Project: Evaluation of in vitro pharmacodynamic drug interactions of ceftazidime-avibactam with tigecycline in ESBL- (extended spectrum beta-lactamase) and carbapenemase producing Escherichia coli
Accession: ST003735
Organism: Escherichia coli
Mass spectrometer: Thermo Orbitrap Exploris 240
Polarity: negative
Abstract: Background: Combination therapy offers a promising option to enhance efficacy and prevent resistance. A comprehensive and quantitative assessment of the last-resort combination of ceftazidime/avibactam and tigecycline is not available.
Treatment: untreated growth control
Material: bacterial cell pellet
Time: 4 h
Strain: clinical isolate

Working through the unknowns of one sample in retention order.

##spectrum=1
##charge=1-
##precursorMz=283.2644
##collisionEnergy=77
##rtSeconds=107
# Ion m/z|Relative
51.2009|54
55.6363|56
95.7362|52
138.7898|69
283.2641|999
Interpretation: Composition C18H35O2-; not identified further. This scan alone may not settle the call.

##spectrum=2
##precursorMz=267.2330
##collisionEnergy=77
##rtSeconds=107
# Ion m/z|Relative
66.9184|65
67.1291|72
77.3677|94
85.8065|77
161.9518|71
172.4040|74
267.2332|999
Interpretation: Tentative composition C17H31O2-. This scan alone may not settle the call.

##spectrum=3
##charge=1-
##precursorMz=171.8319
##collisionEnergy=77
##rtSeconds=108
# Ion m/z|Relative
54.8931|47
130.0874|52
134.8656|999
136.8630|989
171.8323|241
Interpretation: Reads as inorganic or metal-containing ion. This scan alone may not settle the call. Confidence 0.78.

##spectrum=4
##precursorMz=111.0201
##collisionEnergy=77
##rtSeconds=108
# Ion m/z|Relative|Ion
41.4841|112|
41.9986|999|CNO- loss of C3H3NO
51.7734|97|
83.5524|80|
83.5589|86|
111.0199|780|C4H3N2O2- precursor
Interpretation: Composition C4H3N2O2-; not identified further. This scan alone may not settle the call. Confidence 0.98.

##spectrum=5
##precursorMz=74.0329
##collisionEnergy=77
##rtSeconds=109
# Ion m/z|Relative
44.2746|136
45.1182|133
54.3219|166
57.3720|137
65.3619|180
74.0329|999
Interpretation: Tentative composition C3H5O2-. The selected precursor is its M+1 isotope peak.

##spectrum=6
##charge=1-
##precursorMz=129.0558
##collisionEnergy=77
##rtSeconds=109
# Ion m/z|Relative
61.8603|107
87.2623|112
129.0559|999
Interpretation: Composition C6H9O3-; not identified further. This scan alone may not settle the call.

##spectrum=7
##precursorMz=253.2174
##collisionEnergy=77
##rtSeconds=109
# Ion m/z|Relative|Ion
50.7795|83|
117.2327|94|
154.2455|81|
209.1554|281|C13H21O2- loss of C3H8
253.2175|999|C16H29O2- precursor
Interpretation: C16H29O2-; most likely C16H30O2 as [M-H]-. No structure assigned. This scan alone may not settle the call. Confidence 0.78.

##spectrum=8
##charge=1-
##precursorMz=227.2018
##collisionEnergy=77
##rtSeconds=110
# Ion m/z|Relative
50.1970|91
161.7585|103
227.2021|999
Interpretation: Composition C14H27O2-; not identified further. This scan alone may not settle the call.

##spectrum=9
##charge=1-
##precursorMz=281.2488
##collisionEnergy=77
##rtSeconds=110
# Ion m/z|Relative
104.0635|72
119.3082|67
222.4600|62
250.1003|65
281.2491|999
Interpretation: Composition C18H33O2-; not identified further. This scan alone may not settle the call.

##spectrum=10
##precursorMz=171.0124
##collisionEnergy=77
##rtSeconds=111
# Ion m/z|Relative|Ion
79.9574|464|
107.0507|106|C7H7O- loss of O2S
171.0123|999|C7H7O3S- precursor
Interpretation: [M-H]- of C7H8O3S, probably p-Toluenesulfonic acid, Cc1ccc(S(=O)(=O)O)cc1. Likely class: Benzene and substituted derivatives. Confidence 0.88. The spectrum may be mixed.
Possible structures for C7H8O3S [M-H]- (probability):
- p-Toluenesulfonic acid, Cc1ccc(S(=O)(=O)O)cc1 88%
- 2-Methylbenzenesulfonic acid, Cc1ccccc1S(=O)(=O)O 5%
- other 7%

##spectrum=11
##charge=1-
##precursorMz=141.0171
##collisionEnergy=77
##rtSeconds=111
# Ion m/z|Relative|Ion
59.0139|999|C2H3O2- loss of C2H3NaO2
Interpretation: Tentative composition C4H6NaO4-. Another ion of the same compound would help confirm this. Confidence 0.86.

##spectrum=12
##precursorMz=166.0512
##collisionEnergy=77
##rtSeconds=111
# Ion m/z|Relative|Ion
79.9573|263|
108.0459|584|C6H6NO- loss of C2H2O2
138.0556|999|C7H8NO2- loss of CO
166.0522|550|C8H8NO3- precursor
Interpretation: [M-H]- of C8H9NO3; best candidate, uncertain: Pyridoxal, Cc1ncc(CO)c(C=O)c1O. Confidence 0.69.
Possible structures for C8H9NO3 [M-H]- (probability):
- Pyridoxal, Cc1ncc(CO)c(C=O)c1O 69%
- 6-methyl-1,3-dihydrofuro[3,4-c]pyridine-3,7-diol, Cc1ncc2c(c1O)COC2O 4%
- 3-hydroxy-5-(hydroxymethyl)-4-methylpyridine-2-carbaldehyde, Cc1c(CO)cnc(C=O)c1O 4%
- other 23%

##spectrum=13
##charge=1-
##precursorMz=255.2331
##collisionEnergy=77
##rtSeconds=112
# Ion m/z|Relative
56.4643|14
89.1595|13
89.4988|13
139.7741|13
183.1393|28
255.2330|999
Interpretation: Composition C16H31O2-; not identified further. This scan alone may not settle the call.

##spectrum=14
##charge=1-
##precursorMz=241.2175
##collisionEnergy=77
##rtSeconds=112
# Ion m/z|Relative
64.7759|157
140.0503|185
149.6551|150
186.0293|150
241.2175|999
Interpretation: Composition C15H29O2-; not identified further. This scan alone may not settle the call.

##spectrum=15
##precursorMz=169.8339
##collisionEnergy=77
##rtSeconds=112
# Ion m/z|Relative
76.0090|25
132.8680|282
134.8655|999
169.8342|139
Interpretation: Reads as inorganic or metal-containing ion. Confidence 0.65.

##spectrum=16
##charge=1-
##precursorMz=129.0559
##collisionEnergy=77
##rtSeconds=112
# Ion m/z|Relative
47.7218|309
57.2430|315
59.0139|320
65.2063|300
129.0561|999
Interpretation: Composition C6H9O3-; not identified further. This scan alone may not settle the call.

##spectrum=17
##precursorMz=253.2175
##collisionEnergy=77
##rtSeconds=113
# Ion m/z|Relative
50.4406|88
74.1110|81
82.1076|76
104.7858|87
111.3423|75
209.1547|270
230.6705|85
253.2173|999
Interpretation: Composition C16H29O2-; not identified further. This scan alone may not settle the call.

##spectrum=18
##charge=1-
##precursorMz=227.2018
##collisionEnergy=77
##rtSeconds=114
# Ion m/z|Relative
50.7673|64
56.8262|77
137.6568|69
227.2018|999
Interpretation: Composition C14H27O2-; not identified further. This scan alone may not settle the call.

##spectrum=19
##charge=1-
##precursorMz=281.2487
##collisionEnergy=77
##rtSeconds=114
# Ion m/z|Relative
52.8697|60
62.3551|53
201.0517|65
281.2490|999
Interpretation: Composition C18H33O2-; not identified further. This scan alone may not settle the call.

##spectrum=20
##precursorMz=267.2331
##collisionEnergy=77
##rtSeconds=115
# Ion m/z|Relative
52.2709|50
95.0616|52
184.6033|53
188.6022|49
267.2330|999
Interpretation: Tentative composition C17H31O2-. This scan alone may not settle the call.

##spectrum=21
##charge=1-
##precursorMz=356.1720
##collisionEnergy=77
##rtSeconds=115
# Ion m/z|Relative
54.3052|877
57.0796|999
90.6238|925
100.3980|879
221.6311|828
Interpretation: Tentative composition C17H26NO7-. Another ion of the same compound would help confirm this. Much of the strong signal is not assigned to this ion.

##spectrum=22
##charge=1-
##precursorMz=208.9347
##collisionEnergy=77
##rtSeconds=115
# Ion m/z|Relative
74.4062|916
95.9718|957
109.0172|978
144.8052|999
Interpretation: Tentative composition C2H6ClO5S2-. Another ion of the same compound would help confirm this. Much of the strong signal is not assigned to this ion.

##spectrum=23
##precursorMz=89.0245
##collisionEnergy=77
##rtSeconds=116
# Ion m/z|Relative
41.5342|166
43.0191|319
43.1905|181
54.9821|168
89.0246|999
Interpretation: Composition C3H5O3-; not identified further. This scan alone may not settle the call.

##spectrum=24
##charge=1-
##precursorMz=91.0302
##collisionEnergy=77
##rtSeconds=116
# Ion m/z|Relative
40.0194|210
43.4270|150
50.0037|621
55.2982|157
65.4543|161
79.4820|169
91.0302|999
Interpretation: Composition C5H3N2-; not identified further. This scan alone may not settle the call.

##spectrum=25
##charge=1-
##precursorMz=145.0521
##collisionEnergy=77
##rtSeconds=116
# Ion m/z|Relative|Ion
44.0513|199|
67.9251|156|
77.0146|181|C4HN2- loss of C3H4N2
80.8895|179|
101.0611|195|
118.0412|999|C6H4N3- loss of HCN
145.0523|290|C7H5N4- precursor
Interpretation: Composition C7H5N4-; not identified further. This scan alone may not settle the call. Confidence 0.98.
